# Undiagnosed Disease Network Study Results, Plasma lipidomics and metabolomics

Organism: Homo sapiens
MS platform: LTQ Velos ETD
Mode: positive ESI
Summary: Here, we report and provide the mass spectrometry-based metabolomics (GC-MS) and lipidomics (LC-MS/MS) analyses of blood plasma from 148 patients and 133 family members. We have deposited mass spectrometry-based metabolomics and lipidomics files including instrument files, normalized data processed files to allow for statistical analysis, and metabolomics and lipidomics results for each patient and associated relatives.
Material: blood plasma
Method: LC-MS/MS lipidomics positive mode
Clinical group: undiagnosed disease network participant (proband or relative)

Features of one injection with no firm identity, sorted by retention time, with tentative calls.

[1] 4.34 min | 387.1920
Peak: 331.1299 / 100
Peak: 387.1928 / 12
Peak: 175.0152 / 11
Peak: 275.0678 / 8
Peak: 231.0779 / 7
Neutral losses: C4H8 to 331.1299. Tentative formulas, best first: C19H32O6P+ (score 0.55, explains 100%); C24H28NaO3+ (score 0.09, explains 100%). If C19H32O6P+: main product ions: 331.1299 C15H24O6P+, 275.0678 C11H16O6P+, 231.0779 C10H16O4P+, 175.0152 C6H8O4P+.

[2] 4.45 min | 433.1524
Peak: 433.1534 / 100 "C19H31O7P2+ precursor"
Peak: 377.0909 / 67 "C15H23O7P2+ (C4H8 lost)"
Peak: 117.0098 / 32
Peak: 321.0283 / 27 "C11H15O7P2+"
Peak: 147.0204 / 18 "C5H8O3P+"
Peak: 347.0804 / 6 "C14H21O6P2+ (C5H10O lost)"
Peak: 175.0152 / 4 "C6H8O4P+"
Peak: 165.0310 / 4 "C5H10O4P+"
Peak: 244.9972 / 3 "C5H11O7P2+"
Peak: 241.0623 / 3 "C11H14O4P+"
Ion formula probably C19H31O7P2+. (p = 0.54).
Chance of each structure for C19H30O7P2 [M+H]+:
- CC(C)(C)c1ccc(OP2(=O)OCC3(COP(=O)(O)C3)CO2)c(C(C)(C)C)c1 (in silico), p=0.16
- not listed, p=0.84

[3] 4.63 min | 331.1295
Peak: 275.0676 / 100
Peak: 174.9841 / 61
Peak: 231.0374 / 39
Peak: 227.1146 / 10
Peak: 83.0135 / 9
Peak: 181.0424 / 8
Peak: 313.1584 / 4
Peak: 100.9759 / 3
Ion formula probably C18H15N6O+. Possibly formed in the source. (p = 0.63)

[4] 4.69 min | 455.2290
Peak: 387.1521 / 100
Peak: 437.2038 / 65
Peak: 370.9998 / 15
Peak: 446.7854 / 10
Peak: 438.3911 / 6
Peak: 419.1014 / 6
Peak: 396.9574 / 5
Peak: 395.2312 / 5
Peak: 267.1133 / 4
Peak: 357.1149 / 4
Ion formula probably C25H27N8O+. This scan alone may not settle the call. Much of the strong signal is not assigned to this ion.

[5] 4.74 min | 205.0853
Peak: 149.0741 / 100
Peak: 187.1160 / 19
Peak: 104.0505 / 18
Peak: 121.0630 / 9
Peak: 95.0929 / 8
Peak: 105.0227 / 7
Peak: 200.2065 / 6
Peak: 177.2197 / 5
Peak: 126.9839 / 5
Composition C12H13O3+; not identified further. This scan alone may not settle the call. Much of the strong signal is not assigned to this ion.

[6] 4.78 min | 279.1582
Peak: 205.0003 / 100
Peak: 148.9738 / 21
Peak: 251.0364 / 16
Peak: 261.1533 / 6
Composition C16H23O4+; not identified further. This scan alone may not settle the call. Much of the strong signal is not assigned to this ion.

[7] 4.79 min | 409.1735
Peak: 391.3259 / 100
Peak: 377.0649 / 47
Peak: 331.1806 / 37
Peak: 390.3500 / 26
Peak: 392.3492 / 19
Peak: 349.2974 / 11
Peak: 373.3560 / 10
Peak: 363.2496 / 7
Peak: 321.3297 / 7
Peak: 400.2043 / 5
Ion formula probably C23H25N2O5+. This scan alone may not settle the call. Much of the strong signal is not assigned to this ion.

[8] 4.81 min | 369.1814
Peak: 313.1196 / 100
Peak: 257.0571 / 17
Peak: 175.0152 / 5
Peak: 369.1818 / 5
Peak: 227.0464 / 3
Neutral losses: C4H8 to 313.1196. Tentative formulas, best first: C19H30O5P+ (score 0.63, explains 95%); C24H26NaO2+ (score 0.15, explains 95%). Top candidate: [M+H]+ of C19H29O5P. If C19H30O5P+: assigned ions: 313.1196 C15H22O5P+, 257.0571 C11H14O5P+, 175.0152 C6H8O4P+.

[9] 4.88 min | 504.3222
Peak: 375.1715 / 100 "C21H28O4P+"
Peak: 431.2335 / 67 "C25H36O4P+ (C4H11N lost)"
Peak: 487.2963 / 23 "C29H44O4P+ (NH3 lost)"
Peak: 319.1092 / 8 "C17H20O4P+"
Peak: 424.8160 / 3
Ion formula probably C29H47NO4P+. (p = 0.59).
Chance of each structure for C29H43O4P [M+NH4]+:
- CC(C)(C)c1cc2c(c(C(C)(C)C)c1)OP(=O)(O)Oc1c(cc(C(C)(C)C)cc1C(C)(C)C)C2, p=0.47
- not listed, p=0.53

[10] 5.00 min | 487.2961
Peak: 375.1720 / 100 "C21H28O4P+"
Peak: 319.1092 / 19 "C17H20O4P+"
Peak: 431.2342 / 16 "C25H36O4P+ (C4H8 lost)"
[M+H]+ of C29H43O4P; best candidate, uncertain: CC(C)(C)c1cc2c(c(C(C)(C)C)c1)OP(=O)(O)Oc1c(cc(C(C)(C)C)cc1C(C)(C)C)C2. (p = 0.54).
Chance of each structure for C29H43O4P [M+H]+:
- CC(C)(C)c1cc2c(c(C(C)(C)C)c1)OP(=O)(O)Oc1c(cc(C(C)(C)C)cc1C(C)(C)C)C2, p=0.54
- CC(C)(C)c1ccc2c(C(C)(C)C)c1Cc1c(C(C)(C)C)ccc(c1C(C)(C)C)OP(=O)(O)O2, p=0.04
- COP1(=O)Oc2c(cc(C(C)(C)C)cc2C(C)(C)C)-c2cc(C(C)(C)C)cc(C(C)(C)C)c2O1, p=0.04
- CC(C)(C)c1cc2c(c(C(C)(C)C)c1)Cc1c(cc(C(C)(C)C)cc1C(C)(C)C)OP(=O)(O)O2, p=0.04
- not listed, p=0.34

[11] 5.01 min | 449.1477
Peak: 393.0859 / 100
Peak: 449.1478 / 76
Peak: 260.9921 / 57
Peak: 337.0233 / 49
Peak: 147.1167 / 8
Neutral losses: C4H8 to 393.0859. By mass alone: 147.1167 C11H15+. Tentative formulas, best first: C19H31O8P2+ (score 0.39, explains 88%); C24H27NaO5P+ (score 0.15, explains 88%).

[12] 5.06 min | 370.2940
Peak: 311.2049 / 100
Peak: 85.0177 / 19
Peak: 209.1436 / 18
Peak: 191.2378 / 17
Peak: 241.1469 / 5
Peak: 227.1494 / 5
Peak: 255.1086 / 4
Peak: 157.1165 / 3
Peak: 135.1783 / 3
Ion formula probably C21H40NO4+. This scan alone may not settle the call. Much of the strong signal is not assigned to this ion.

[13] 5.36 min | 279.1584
Peak: 149.0231 / 100 "C8H5O3+"
Peak: 95.0852 / 3
Tentatively Dibutyl phthalate, CCCCOC(=O)c1ccccc1C(=O)OCCCC or a related isomer (C16H22O4, [M+H]+). (p = 0.52).
Chance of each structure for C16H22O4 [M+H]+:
- Dibutyl phthalate, CCCCOC(=O)c1ccccc1C(=O)OCCCC, p=0.52
- Diisobutyl phthalate, CC(C)COC(=O)c1ccccc1C(=O)OCC(C)C, p=0.07
- MEHP, CCCCC(CC)COC(=O)c1ccccc1C(=O)O, p=0.05
- not listed, p=0.36

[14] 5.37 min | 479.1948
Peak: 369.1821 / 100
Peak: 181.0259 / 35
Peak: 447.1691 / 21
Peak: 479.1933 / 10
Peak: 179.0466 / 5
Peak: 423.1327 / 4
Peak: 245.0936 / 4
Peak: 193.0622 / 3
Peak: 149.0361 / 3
Neutral losses: CH4O to 447.1691. Tentative formulas, best first: C21H37O8P2+ (score 0.28, explains 100%).

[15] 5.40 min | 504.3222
Peak: 375.1715 / 100 "C21H28O4P+"
Peak: 431.2337 / 69 "C25H36O4P+ (C4H11N lost)"
Peak: 487.2964 / 21 "C29H44O4P+ (NH3 lost)"
Peak: 319.1090 / 6 "C17H20O4P+"
Ion formula probably C29H47NO4P+. (p = 0.59).
Chance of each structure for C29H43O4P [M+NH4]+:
- CC(C)(C)c1cc2c(c(C(C)(C)C)c1)OP(=O)(O)Oc1c(cc(C(C)(C)C)cc1C(C)(C)C)C2, p=0.47
- not listed, p=0.53

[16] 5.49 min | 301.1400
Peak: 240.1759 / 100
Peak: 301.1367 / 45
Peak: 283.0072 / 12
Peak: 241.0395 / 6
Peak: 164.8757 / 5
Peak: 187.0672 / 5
Composition C16H22NaO4+; not identified further. This ion alone may not settle the call.

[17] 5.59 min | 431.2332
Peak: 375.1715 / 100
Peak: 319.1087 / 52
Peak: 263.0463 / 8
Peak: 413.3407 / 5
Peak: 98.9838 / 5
Neutral losses: C4H8 to 375.1715. Tentative formulas, best first: C25H36O4P+ (score 0.32, explains 82%).

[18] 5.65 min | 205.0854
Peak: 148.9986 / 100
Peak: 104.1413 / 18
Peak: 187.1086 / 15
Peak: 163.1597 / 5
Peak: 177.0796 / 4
Ion formula probably C12H13O3+. This scan alone may not settle the call. Much of the strong signal is not assigned to this ion.

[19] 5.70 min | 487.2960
Peak: 375.1716 / 100 "C21H28O4P+"
Peak: 319.1089 / 18 "C17H20O4P+"
Peak: 431.2337 / 16 "C25H36O4P+ (C4H8 lost)"
[M+H]+ of C29H43O4P; best candidate, uncertain: CC(C)(C)c1cc2c(c(C(C)(C)C)c1)OP(=O)(O)Oc1c(cc(C(C)(C)C)cc1C(C)(C)C)C2. Likely class: Organic phosphoric acids and derivatives. (p = 0.54).
Chance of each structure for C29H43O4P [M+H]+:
- CC(C)(C)c1cc2c(c(C(C)(C)C)c1)OP(=O)(O)Oc1c(cc(C(C)(C)C)cc1C(C)(C)C)C2, p=0.54
- CC(C)(C)c1ccc2c(C(C)(C)C)c1Cc1c(C(C)(C)C)ccc(c1C(C)(C)C)OP(=O)(O)O2, p=0.04
- COP1(=O)Oc2c(cc(C(C)(C)C)cc2C(C)(C)C)-c2cc(C(C)(C)C)cc(C(C)(C)C)c2O1, p=0.04
- CC(C)(C)c1cc2c(c(C(C)(C)C)c1)Cc1c(cc(C(C)(C)C)cc1C(C)(C)C)OP(=O)(O)O2, p=0.04
- not listed, p=0.34

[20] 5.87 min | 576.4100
Peak: 133.0858 / 100 "C6H13O3+"
Peak: 277.2159 / 95 "C18H29O2+"
Peak: 233.1898 / 48 "C16H25O+"
Peak: 165.0908 / 39 "C10H13O2+"
Peak: 177.1120 / 28 "C8H17O4+"
Peak: 121.0646 / 27 "C8H9O+"
Peak: 209.1171 / 17 "C12H17O3+"
Peak: 447.2578 / 15 "C22H39O9+"
Peak: 147.0804 / 13 "C10H11O+"
Peak: 321.2418 / 10
[M+NH4]+ of C30H54O9; best candidate, uncertain: Anapoe-X-114, CC(C)(C)CC(C)(C)c1ccc(OCCOCCOCCOCCOCCOCCOCCOCCO)cc1. (p = 0.61).
Chance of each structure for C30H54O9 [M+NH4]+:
- Anapoe-X-114, CC(C)(C)CC(C)(C)c1ccc(OCCOCCOCCOCCOCCOCCOCCOCCO)cc1, p=0.61
- not listed, p=0.39

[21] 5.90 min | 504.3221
Peak: 375.1716 / 100 "C21H28O4P+"
Peak: 431.2336 / 72 "C25H36O4P+ (C4H11N lost)"
Peak: 487.2967 / 22 "C29H44O4P+ (NH3 lost)"
Peak: 319.1090 / 6 "C17H20O4P+"
Ion formula probably C29H47NO4P+. (p = 0.59).
Chance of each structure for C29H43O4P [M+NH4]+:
- CC(C)(C)c1cc2c(c(C(C)(C)C)c1)OP(=O)(O)Oc1c(cc(C(C)(C)C)cc1C(C)(C)C)C2, p=0.47
- not listed, p=0.53

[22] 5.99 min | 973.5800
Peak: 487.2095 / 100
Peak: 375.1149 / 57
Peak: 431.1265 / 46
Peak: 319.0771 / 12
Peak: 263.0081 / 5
Ion formula probably C58H87O8P2+. This scan alone may not settle the call.

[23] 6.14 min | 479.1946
Peak: 479.1947 / 100 "C21H37O8P2+ precursor"
Peak: 423.1325 / 54 "C17H29O8P2+ (C4H8 lost)"
Peak: 193.0622 / 32 "C7H14O4P+"
Peak: 163.0517 / 18 "C6H12O3P+"
Peak: 179.0466 / 16 "C6H12O4P+"
Peak: 283.1089 / 11 "C14H20O4P+"
Peak: 447.1690 / 8 "C20H33O7P2+ (CH4O lost)"
Peak: 161.0361 / 7 "C6H10O3P+"
Peak: 367.0702 / 5 "C13H21O8P2+"
Peak: 245.0935 / 4 "C11H18O4P+"
Ion formula probably C21H37O8P2+. (p = 0.58)

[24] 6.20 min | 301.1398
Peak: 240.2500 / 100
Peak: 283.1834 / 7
Composition C16H22NaO4+; not identified further. This ion alone may not settle the call.

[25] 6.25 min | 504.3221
Peak: 375.1714 / 100 "C21H28O4P+"
Peak: 431.2334 / 62 "C25H36O4P+ (C4H11N lost)"
Peak: 487.2961 / 24 "C29H44O4P+ (NH3 lost)"
Peak: 319.1088 / 6 "C17H20O4P+"
Peak: 468.3967 / 5
Peak: 486.4012 / 5
Peak: 485.4023 / 4
Peak: 385.1780 / 4
Ion formula probably C29H47NO4P+. This scan alone may not settle the call. (p = 0.77).
Chance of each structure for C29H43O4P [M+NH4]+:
- CC(C)(C)c1cc2c(c(C(C)(C)C)c1)OP(=O)(O)Oc1c(cc(C(C)(C)C)cc1C(C)(C)C)C2, p=0.32
- not listed, p=0.68

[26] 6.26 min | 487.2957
Peak: 375.1714 / 100 "C21H28O4P+"
Peak: 319.1089 / 18 "C17H20O4P+"
Peak: 431.2336 / 17 "C25H36O4P+ (C4H8 lost)"
Peak: 263.1614 / 4
[M+H]+ of C29H43O4P; best candidate, uncertain: CC(C)(C)c1cc2c(c(C(C)(C)C)c1)OP(=O)(O)Oc1c(cc(C(C)(C)C)cc1C(C)(C)C)C2. Likely class: Organic phosphoric acids and derivatives. (p = 0.52).
Chance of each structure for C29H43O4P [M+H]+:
- CC(C)(C)c1cc2c(c(C(C)(C)C)c1)OP(=O)(O)Oc1c(cc(C(C)(C)C)cc1C(C)(C)C)C2, p=0.52
- CC(C)(C)c1ccc2c(C(C)(C)C)c1Cc1c(C(C)(C)C)ccc(c1C(C)(C)C)OP(=O)(O)O2, p=0.04
- COP1(=O)Oc2c(cc(C(C)(C)C)cc2C(C)(C)C)-c2cc(C(C)(C)C)cc(C(C)(C)C)c2O1, p=0.04
- CC(C)(C)c1cc2c(c(C(C)(C)C)c1)Cc1c(cc(C(C)(C)C)cc1C(C)(C)C)OP(=O)(O)O2, p=0.04
- not listed, p=0.36

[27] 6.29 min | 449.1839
Peak: 117.0098 / 100
Peak: 243.0178 / 86 "C6H13O6P2+"
Peak: 147.0204 / 47 "C5H8O3P+"
Peak: 165.0310 / 24 "C5H10O4P+"
Peak: 417.1584 / 19 "C19H31O6P2+ (CH4O lost)"
Peak: 213.0074 / 17 "C5H11O5P2+"
Peak: 179.0467 / 15 "C6H12O4P+"
Peak: 361.0960 / 14 "C15H23O6P2+ (C5H12O lost)"
Peak: 149.0360 / 13 "C5H10O3P+"
Peak: 449.1836 / 9 "C20H35O7P2+ precursor"
Ion formula probably C20H35O7P2+. (p = 0.58)

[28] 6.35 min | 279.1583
Peak: 149.0231 / 100 "C8H5O3+"
Peak: 95.0856 / 3
Tentatively Dibutyl phthalate, CCCCOC(=O)c1ccccc1C(=O)OCCCC or a related isomer (C16H22O4, [M+H]+). (p = 0.52).
Chance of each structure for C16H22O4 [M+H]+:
- Dibutyl phthalate, CCCCOC(=O)c1ccccc1C(=O)OCCCC, p=0.52
- Diisobutyl phthalate, CC(C)COC(=O)c1ccccc1C(=O)OCC(C)C, p=0.07
- MEHP, CCCCC(CC)COC(=O)c1ccccc1C(=O)O, p=0.05
- not listed, p=0.36

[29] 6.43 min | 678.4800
Peak: 133.0858 / 100 "C6H13O3+"
Peak: 291.2317 / 81 "C19H31O2+"
Peak: 247.2054 / 41 "C17H27O+"
Peak: 177.1120 / 30 "C8H17O4+"
Peak: 165.0909 / 19 "C10H13O2+"
Peak: 121.0647 / 11 "C8H9O+"
Peak: 147.0804 / 10 "C10H11O+"
Peak: 209.1172 / 10 "C12H17O3+"
Peak: 273.2212 / 9 "C19H29O+"
Peak: 335.2576 / 9 "C21H35O3+"
Tentatively CCCCCCCCCc1ccc(OCCOCCOCCOCCOCCOCCOCCOCCOCCOCCO)cc1 or a related isomer (C35H64O11, [M+NH4]+). (p = 0.53).
Chance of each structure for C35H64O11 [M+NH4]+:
- CCCCCCCCCc1ccc(OCCOCCOCCOCCOCCOCCOCCOCCOCCOCCO)cc1, p=0.34
- CC(C)CC(C)CC(C)c1ccc(OCCOCCOCCOCCOCCOCCOCCOCCOCCOCCO)cc1, p=0.06
- CCC(C)CCC(CC)c1ccc(OCCOCCOCCOCCOCCOCCOCCOCCOCCOCCO)cc1, p=0.06
- CCCCCCC(C)(C)c1ccc(OCCOCCOCCOCCOCCOCCOCCOCCOCCOCCO)cc1, p=0.04
- CC(C)CCCCCCc1ccc(OCCOCCOCCOCCOCCOCCOCCOCCOCCOCCO)cc1, p=0.03
- not listed, p=0.47

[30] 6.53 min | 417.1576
Peak: 417.1583 / 100 "C19H31O6P2+ precursor"
Peak: 229.0022 / 16 "C5H11O6P2+"
Peak: 147.1167 / 10 "C11H15+"
Peak: 361.0961 / 7 "C15H23O6P2+ (C4H8 lost)"
Peak: 279.1140 / 4 "C15H20O3P+"
Peak: 223.0518 / 3 "C11H12O3P+"
Peak: 305.0331 / 3 "C11H15O6P2+"
Peak: 215.1429 / 3 "C15H19O+"
Peak: 189.1637 / 2 "C14H21+"
Peak: 165.0311 / 1
Tentatively CC(C)(C)c1ccc(OP2OCC3(COP(O)OC3)CO2)c(C(C)(C)C)c1 or a related isomer (C19H30O6P2, [M+H]+). (p = 0.51).
Chance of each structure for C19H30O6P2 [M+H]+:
- CC(C)(C)c1ccc(OP2OCC3(COP(O)OC3)CO2)c(C(C)(C)C)c1, p=0.35
- not listed, p=0.65

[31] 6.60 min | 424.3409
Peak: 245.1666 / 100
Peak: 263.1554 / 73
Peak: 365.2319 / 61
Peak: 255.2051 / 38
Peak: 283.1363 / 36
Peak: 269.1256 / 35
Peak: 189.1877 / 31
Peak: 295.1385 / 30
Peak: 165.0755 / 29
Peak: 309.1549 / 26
Ion formula probably C25H46NO4+.

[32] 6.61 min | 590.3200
Peak: 531.2476 / 100 "C27H41NaO7P+ (C3H9N lost)"
Peak: 104.1068 / 39 "C5H14NO+"
Peak: 133.0858 / 24
Peak: 291.2318 / 21 "C19H31O2+"
Peak: 590.3214 / 10 "C30H50NNaO7P+ precursor"
Peak: 165.0909 / 8 "C10H13O2+"
Peak: 247.2054 / 8 "C17H27O+"
Peak: 177.1121 / 7
Peak: 209.1171 / 4 "C12H17O3+"
Peak: 573.3994 / 4
A weak lead: LPC 22:6, C30H50NO7P, [M+Na]+. (p = 0.64)

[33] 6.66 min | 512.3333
Peak: 184.0731 / 100 "C5H15NO4P+"
Peak: 104.1067 / 78 "C5H14NO+"
Peak: 512.3340 / 56 "C24H51NO8P+ precursor"
Peak: 494.3238 / 13 "C24H49NO7P+ (H2O lost)"
Peak: 258.1096 / 5 "C8H21NO6P+"
A weak lead: LPC 16:0;O, C24H50NO8P, [M+H]+. (p = 0.99)

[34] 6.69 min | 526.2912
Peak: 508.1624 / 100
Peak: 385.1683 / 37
Composition C27H45NO7P+; not identified further. This scan alone may not settle the call. Much of the strong signal is not assigned to this ion.
